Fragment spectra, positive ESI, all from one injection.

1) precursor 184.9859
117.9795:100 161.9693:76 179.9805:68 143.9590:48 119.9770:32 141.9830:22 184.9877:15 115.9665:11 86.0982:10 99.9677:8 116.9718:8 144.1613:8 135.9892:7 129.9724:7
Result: Likely inorganic or metal-containing ion. (p = 0.80). Elutes at 13.1 min.

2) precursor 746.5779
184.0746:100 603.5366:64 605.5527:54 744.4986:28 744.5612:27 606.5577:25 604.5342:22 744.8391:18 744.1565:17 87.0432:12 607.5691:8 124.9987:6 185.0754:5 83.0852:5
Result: No annotation. Elutes at 13.1 min.

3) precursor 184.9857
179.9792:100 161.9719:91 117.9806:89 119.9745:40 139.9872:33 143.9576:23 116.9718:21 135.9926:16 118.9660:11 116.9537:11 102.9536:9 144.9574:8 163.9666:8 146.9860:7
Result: Likely inorganic or metal-containing ion. (p = 0.80). Elutes at 13.1 min.

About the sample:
Mass spectrometer: maXis
Run type: blank
Dataset: CalTech murine model autism study
Repository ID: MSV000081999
